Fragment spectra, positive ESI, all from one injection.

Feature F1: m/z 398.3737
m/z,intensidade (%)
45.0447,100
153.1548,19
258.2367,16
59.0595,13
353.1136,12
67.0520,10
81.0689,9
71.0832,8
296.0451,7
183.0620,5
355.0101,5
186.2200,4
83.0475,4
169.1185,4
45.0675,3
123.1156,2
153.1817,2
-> Low-mass fragments fit 81.0689 C6H9+, 59.0595 C2H7N2+. Ranked ion formulas (unconfirmed): C23H48N3O2+ (score 0.09, explains 34%). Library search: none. Elutes at 3391 s.

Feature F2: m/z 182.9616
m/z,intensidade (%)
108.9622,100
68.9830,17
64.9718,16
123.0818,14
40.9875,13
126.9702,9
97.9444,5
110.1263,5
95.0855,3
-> Likely inorganic or metal-containing ion. Estimated probability 0.80. Elutes at 3173 s.

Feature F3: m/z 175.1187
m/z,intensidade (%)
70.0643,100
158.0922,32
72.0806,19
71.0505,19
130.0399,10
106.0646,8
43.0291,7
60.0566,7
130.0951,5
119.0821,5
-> Tentatively Arginine, NC(N)=NCCCC(N)C(=O)O (C6H14N4O2, [M+H]+). Likely class: Carboxylic acids and derivatives. Estimated probability 0.66. Elutes at 2783 s.
Possible structures for C6H14N4O2 [M+H]+ (probability): Arginine, NC(N)=NCCCC(N)C(=O)O, p=0.66 | not listed, p=0.34
Fragment ions: 70.0643 C4H8N+ loss of C2H7N3O2 | 72.0806 C4H10N+ loss of C2H5N3O2 | 119.0821 C4H11N2O2+ loss of C2H4N2 | 158.0922 C6H12N3O2+ loss of NH3

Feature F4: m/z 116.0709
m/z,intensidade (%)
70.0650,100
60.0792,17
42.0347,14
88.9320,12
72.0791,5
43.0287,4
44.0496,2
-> Tentatively Proline, O=C(O)C1CCCN1 (C5H9NO2, [M+H]+). Estimated probability 0.52. Elutes at 2928 s.
Possible structures for C5H9NO2 [M+H]+ (probability): Proline, O=C(O)C1CCCN1, p=0.52 | not listed, p=0.48
Fragment ions: 42.0347 C2H4N+ loss of C3H6O2 | 70.0650 C4H8N+ loss of CH2O2

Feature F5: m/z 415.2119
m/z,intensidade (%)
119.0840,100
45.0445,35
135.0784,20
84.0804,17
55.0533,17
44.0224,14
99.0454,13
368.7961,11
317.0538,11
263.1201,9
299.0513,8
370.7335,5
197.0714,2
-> Low-mass fragments fit 84.0804 C5H10N+, 55.0533 C4H7+. Often a marker: 84.0804 (lysine or pipecolate immonium); isomers are possible. No confident formula. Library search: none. Elutes at 2749 s.

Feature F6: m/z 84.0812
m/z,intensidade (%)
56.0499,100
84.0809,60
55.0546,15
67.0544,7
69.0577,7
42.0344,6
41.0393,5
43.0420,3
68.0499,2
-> Likely formula C5H9N ([M+H]+, ion C5H10N+). Estimated probability 0.79. Elutes at 2820 s.
Fragment ions: 41.0393 C3H5+ loss of C2H5N | 42.0344 C2H4N+ loss of C3H6 | 55.0546 C4H7+ loss of CH3N | 56.0499 C3H6N+ loss of C2H4 | 67.0544 C5H7+ loss of NH3 | 84.0809 precursor

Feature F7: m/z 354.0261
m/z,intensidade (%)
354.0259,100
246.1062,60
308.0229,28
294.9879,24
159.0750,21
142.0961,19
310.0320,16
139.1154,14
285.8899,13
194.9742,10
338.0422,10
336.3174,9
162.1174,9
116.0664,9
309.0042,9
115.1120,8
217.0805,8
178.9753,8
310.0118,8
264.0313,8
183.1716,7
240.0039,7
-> Precursor loses CH3NO to 309.0042. Low-mass fragments fit 115.1120 C7H15O+. No confident formula. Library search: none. Elutes at 2770 s.

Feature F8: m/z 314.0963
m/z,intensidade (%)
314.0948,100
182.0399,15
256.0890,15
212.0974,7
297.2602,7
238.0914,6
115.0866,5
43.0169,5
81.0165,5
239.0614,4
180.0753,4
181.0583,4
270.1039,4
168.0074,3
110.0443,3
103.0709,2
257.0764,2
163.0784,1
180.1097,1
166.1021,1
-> Best ion formula, uncertain: C10H17N3NaO7+. Estimated probability 0.60. Elutes at 2765 s.
Fragment ions: 43.0169 C2H3O+ | 110.0443 C2H8NO4+ | 115.0866 C5H11N2O+ loss of C5H6NNaO6 | 180.1097 C7H15N3NaO+ loss of C3H2O6 | 181.0583 C6H10N2NaO3+ loss of C4H7NO4 | 182.0399 C3H8N3O6+ loss of C7H9NaO | 238.0914 C8H16NO7+ loss of C2HN2Na | 256.0890 C8H15N3NaO5+ loss of C2H2O2 | 257.0764 C10H13N2O6+ loss of H4NNaO | 314.0948 precursor

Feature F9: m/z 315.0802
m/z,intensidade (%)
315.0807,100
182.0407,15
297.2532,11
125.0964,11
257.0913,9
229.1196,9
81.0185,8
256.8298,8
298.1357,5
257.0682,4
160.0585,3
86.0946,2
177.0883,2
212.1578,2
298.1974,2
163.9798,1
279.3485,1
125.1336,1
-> Best ion formula, uncertain: C10H16N2NaO8+. Elutes at 2969 s.

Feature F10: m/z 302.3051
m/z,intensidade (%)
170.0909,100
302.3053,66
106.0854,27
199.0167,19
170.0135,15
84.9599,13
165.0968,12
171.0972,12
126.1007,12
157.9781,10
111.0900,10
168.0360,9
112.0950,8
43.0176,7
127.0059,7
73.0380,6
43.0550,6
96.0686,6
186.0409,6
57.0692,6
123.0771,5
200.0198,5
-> Best ion formula, uncertain: C18H40NO2+. Some main peaks are unassigned, so the spectrum may be mixed. Elutes at 2864 s.

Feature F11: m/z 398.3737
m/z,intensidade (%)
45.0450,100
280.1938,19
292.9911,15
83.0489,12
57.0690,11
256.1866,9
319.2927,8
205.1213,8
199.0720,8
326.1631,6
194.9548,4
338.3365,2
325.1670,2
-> Low-mass fragments fit 57.0690 C4H9+. Ranked ion formulas (unconfirmed): C23H48N3O2+ (score 0.24, explains 43%). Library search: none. Elutes at 2909 s.

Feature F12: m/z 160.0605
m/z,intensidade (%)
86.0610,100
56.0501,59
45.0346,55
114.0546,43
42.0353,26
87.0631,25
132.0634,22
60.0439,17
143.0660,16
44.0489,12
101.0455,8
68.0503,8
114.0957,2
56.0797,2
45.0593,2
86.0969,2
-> Best ion formula, uncertain: C6H10NO4+. Possibly formed in the source. Estimated probability 0.89. Elutes at 3541 s.
Fragment ions: 44.0489 C2H6N+ loss of C4H4O4 | 56.0501 C3H6N+ loss of C3H4O4 | 60.0439 C2H6NO+ loss of C4H4O3 | 68.0503 C4H6N+ loss of C2H4O4 | 86.0610 C4H8NO+ loss of C2H2O3 | 114.0546 C5H8NO2+ loss of CH2O2

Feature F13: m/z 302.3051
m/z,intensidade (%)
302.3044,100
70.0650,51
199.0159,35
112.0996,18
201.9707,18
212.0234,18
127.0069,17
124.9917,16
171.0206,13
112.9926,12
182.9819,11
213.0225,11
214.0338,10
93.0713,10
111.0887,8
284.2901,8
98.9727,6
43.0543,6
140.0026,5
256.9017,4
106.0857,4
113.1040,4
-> Best ion formula, uncertain: C18H40NO2+. Some main peaks are unassigned, so the spectrum may be mixed. Elutes at 3293 s.

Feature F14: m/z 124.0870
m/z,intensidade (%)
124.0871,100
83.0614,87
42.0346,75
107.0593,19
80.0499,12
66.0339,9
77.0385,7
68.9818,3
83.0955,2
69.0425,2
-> The ion is C6H10N3+. A better scan would help confirm this. Estimated probability 0.96. Elutes at 3023 s.
Fragment ions: 42.0346 C2H4N+ loss of C4H6N2 | 66.0339 C4H4N+ loss of C2H6N2 | 80.0499 C5H6N+ loss of CH4N2 | 107.0593 C6H7N2+ loss of NH3 | 124.0871 precursor

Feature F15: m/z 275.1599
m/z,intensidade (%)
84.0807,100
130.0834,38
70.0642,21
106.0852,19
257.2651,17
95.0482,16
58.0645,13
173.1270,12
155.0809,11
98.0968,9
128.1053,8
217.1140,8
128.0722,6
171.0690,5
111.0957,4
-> Likely formula C12H22N2O5 ([M+H]+, ion C12H23N2O5+). A better scan would help confirm this. Estimated probability 0.74. Elutes at 2751 s.
Fragment ions: 58.0645 C3H8N+ | 70.0642 C4H8N+ | 84.0807 C5H10N+ loss of C7H13NO5 | 95.0482 C6H7O+ loss of C6H16N2O4 | 98.0968 C6H12N+ loss of C6H11NO5 | 155.0809 C7H11N2O2+ loss of C5H12O3

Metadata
Source: Homo sapiens
Instrument: 6545 Q-TOF LC/MS
Dose: 10 uL injection
Study: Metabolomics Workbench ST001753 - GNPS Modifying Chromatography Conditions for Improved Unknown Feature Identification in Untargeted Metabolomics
